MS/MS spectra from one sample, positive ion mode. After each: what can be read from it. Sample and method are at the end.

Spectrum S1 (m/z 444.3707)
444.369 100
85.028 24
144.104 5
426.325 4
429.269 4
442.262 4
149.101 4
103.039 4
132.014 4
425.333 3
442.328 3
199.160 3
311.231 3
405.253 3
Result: Tentative composition C25H50NO5+. A better scan would help confirm this. It comes off at 6.6 min.

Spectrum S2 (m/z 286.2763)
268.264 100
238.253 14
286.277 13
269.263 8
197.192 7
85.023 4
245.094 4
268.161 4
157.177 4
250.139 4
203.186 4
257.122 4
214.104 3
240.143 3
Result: Composition C17H36NO2+; not identified further. A better scan would help confirm this. It comes off at 6.5 min.
Annotated peaks: m/z 238.253 C16H32N+ (CH4O2 lost); m/z 268.264 C17H34NO+ (H2O lost); m/z 286.277 C17H36NO2+ (precursor)

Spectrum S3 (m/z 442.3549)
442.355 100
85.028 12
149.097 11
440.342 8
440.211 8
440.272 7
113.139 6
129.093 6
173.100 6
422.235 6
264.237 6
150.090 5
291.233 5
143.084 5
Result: Tentative composition C25H48NO5+. A better scan would help confirm this. It comes off at 6.2 min.

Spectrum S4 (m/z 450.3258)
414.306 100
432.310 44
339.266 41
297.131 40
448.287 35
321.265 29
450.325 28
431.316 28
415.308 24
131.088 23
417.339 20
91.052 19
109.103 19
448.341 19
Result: Composition C26H44NO5+; not identified further. A better scan would help confirm this. It comes off at 6.1 min.

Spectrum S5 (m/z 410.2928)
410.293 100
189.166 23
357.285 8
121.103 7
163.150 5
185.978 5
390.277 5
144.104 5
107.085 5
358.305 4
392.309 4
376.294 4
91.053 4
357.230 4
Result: Tentative composition C23H40NO5+. A better scan would help confirm this. It comes off at 6.2 min.

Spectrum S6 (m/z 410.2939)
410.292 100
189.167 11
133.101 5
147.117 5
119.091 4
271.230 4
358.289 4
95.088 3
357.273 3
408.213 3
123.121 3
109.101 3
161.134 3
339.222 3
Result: Tentative composition C23H40NO5+. A better scan would help confirm this. It comes off at 6.1 min.

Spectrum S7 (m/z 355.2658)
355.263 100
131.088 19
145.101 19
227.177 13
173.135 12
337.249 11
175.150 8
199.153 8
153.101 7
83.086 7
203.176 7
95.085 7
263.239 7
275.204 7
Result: Composition C24H35O2+; not identified further. A better scan would help confirm this. It comes off at 6.5 min.

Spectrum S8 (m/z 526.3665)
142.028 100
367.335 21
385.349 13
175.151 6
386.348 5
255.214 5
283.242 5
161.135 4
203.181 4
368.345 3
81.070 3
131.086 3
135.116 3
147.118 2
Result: Mass differences fit C2H8NO4P to 385.349. No confident formula. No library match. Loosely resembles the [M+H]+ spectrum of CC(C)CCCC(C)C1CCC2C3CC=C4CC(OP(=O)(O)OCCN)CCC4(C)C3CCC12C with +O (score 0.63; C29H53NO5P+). It comes off at 6.4 min.

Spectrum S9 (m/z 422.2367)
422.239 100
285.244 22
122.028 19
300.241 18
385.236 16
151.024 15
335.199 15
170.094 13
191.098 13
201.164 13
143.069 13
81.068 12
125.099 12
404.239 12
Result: Tentatively LTE4, CCCCCC=CCC=CC=CC=CC(SCC(N)C(=O)O)C(O)CCCC(=O)O or a related isomer (C23H37NO5S, [M+H-H2O]+). A better scan would help confirm this. It comes off at 6.6 min.
Annotated peaks: m/z 81.068 C6H9+; m/z 122.028 C3H8NO2S+; m/z 143.069 C7H11O3+; m/z 201.164 C15H21+; m/z 285.244 C17H33O3+; m/z 335.199 C23H27O2+ (H9NO2S lost); m/z 422.239 C23H36NO4S+ (precursor)
Structure candidates for C23H37NO5S [M+H-H2O]+, most likely first: LTE4, CCCCCC=CCC=CC=CC=CC(SCC(N)C(=O)O)C(O)CCCC(=O)O (54%); none of these (46%)

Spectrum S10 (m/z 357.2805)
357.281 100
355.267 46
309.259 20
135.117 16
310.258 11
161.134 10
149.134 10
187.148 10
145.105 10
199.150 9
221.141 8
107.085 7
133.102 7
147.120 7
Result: Tentative composition C24H37O2+. It comes off at 6.3 min.

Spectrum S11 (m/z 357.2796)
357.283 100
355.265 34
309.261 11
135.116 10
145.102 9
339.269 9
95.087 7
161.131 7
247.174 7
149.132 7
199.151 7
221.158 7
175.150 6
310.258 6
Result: Tentative composition C24H37O2+. It comes off at 6.3 min.

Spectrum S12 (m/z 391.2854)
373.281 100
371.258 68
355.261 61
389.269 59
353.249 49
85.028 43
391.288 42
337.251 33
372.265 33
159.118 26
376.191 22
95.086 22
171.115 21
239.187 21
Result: Tentative composition C24H39O4+. It comes off at 6.2 min.

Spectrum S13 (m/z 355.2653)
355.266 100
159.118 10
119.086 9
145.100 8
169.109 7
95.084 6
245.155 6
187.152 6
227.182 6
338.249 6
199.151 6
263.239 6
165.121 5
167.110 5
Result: Composition C24H35O2+; not identified further. A better scan would help confirm this. It comes off at 6.5 min.

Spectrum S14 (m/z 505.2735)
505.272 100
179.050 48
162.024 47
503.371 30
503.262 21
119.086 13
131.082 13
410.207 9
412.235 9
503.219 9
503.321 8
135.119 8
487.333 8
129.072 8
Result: Tentative composition C27H41N2O5S+. It comes off at 6.6 min.
Annotated peaks: m/z 119.086 C9H11+; m/z 129.072 C7H13S+; m/z 131.082 C5H11N2O2+; m/z 505.272 C27H41N2O5S+ (precursor)
Structure candidates for C27H42N2O6S [M+H-H2O]+, most likely first: CCCCCCCc1ccc(CC=CC(SCC(N)C(=O)NCC(=O)O)C(O)CCCC(=O)O)cc1 (19%); CCCCCCCc1ccccc1CC=CC(SCC(N)C(=O)NCC(=O)O)C(O)CCCC(=O)O (7%); none of these (74%)

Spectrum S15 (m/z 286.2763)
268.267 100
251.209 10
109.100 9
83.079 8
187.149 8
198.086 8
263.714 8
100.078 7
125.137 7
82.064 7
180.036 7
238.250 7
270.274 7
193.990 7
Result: Tentative composition C17H36NO2+. It comes off at 6.5 min.

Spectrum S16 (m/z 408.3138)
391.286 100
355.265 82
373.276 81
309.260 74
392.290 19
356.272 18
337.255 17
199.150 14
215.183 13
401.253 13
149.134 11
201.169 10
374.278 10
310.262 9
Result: Tentatively 12-Ketolithocholic acid, CC(CCC(=O)O)C1CCC2C3CCC4CC(O)CCC4(C)C3CC(=O)C12C (C24H38O4, [M+NH4]+). Likely class: Steroids and steroid derivatives. It comes off at 6.3 min.
Annotated peaks: m/z 149.134 C11H17+; m/z 309.260 C23H33+ (CH9NO4 lost); m/z 337.255 C24H33O+ (H9NO3 lost); m/z 355.265 C24H35O2+ (2 H2O + NH3 lost); m/z 373.276 C24H37O3+ (H2O + NH3 lost); m/z 391.286 C24H39O4+ (NH3 lost)
Structure candidates for C24H38O4 [M+NH4]+, most likely first: 12-Ketolithocholic acid, CC(CCC(=O)O)C1CCC2C3CCC4CC(O)CCC4(C)C3CC(=O)C12C (56%); 7beta-Hydroxy-12-oxo-5beta-cholan-24-oic Acid, CC(CCC(=O)O)C1CCC2C3C(O)CC4CCCCC4(C)C3CC(=O)C12C (7%); 3a,7k-chenodeoxy-cholic-acid, CC(CCC(=O)O)C1CCC2C3C(=O)CC4CC(O)CCC4(C)C3CCC12C (6%); none of these (31%)

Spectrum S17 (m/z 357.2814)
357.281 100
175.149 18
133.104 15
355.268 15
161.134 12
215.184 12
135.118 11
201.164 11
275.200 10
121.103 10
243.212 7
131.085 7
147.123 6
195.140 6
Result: Tentative composition C24H37O2+. It comes off at 6.6 min.

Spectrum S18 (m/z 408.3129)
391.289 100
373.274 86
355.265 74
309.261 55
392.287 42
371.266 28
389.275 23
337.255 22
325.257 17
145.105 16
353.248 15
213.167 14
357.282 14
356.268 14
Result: Composition C24H42NO4+; not identified further. A better scan would help confirm this. It comes off at 6.4 min.

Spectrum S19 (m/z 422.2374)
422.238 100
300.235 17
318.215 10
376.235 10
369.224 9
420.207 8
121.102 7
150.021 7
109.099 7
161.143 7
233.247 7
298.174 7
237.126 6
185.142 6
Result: Tentative composition C23H36NO4S+. A better scan would help confirm this. It comes off at 6.5 min.

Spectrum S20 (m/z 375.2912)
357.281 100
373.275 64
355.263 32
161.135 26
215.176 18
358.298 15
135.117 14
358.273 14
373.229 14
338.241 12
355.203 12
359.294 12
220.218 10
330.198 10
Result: Tentative composition C24H39O3+. It comes off at 6.1 min.

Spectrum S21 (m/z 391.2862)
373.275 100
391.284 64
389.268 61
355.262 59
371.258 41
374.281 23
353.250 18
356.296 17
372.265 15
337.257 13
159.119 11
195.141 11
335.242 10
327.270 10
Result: Composition C24H39O4+; not identified further. It comes off at 6.1 min.

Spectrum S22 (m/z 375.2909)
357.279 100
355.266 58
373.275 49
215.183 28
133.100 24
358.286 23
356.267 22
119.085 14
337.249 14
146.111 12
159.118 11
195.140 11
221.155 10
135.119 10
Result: Tentative composition C24H39O3+. Likely class: Steroids and steroid derivatives. It comes off at 6.6 min.
Annotated peaks: m/z 119.085 C9H11+; m/z 133.100 C10H13+; m/z 159.118 C12H15+; m/z 195.140 C12H19O2+; m/z 221.155 C14H21O2+; m/z 357.279 C24H37O2+ (H2O lost)

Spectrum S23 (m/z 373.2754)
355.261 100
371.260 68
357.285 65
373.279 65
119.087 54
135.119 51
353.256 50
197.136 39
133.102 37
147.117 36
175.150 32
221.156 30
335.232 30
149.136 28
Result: Fragments with one fitting formula: 133.102 C10H13+. No confident formula. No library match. It comes off at 6.1 min.

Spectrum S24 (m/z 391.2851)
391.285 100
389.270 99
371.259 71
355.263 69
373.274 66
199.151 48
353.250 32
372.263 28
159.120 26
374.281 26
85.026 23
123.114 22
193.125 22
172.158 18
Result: Composition C24H39O4+; not identified further. It comes off at 6.1 min.

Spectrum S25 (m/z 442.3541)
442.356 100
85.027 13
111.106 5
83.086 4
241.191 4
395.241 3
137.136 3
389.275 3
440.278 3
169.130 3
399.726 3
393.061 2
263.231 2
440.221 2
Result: Tentative composition C25H48NO5+. A better scan would help confirm this. It comes off at 6.1 min.

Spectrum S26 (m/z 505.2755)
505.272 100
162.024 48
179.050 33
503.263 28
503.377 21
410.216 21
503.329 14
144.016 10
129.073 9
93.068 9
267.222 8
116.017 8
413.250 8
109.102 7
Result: Fragments with one fitting formula: 109.102 C8H13+. No confident formula. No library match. It comes off at 6.6 min.

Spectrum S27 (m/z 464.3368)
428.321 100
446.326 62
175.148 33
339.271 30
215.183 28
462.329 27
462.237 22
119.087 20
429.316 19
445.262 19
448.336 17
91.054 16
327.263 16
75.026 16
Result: Tentative composition C27H46NO5+. It comes off at 6.2 min.

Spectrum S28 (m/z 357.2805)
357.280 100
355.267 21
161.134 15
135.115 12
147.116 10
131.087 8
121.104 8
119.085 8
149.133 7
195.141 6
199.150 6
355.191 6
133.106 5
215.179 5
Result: Tentative composition C24H37O2+. It comes off at 6.7 min.
Annotated peaks: m/z 119.085 C9H11+; m/z 131.087 C10H11+; m/z 135.115 C10H15+; m/z 147.116 C11H15+; m/z 149.133 C11H17+; m/z 161.134 C12H17+; m/z 199.150 C15H19+; m/z 215.179 C16H23+; m/z 357.280 C24H37O2+ (precursor)

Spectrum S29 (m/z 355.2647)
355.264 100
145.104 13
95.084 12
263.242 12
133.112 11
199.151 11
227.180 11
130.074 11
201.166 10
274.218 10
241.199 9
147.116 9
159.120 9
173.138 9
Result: Composition C24H35O2+; not identified further. A better scan would help confirm this. It comes off at 6.5 min.

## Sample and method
Species: Mus musculus
Mass spectrometer: maXis
Study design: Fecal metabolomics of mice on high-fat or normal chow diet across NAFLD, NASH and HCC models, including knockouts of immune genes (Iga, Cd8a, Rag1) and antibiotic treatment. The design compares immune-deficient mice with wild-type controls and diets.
Sample metadata: antibiotics: none; genotype: Cd8a knockout; health: NASH, HCC, CD8KO; time: 11 months; treatment: high-fat diet; method: reverse phase C18, ESI positive, maXis Impact HD; strain: C57Bl/6; extract: ethanol-water (9:1); material: feces
Project: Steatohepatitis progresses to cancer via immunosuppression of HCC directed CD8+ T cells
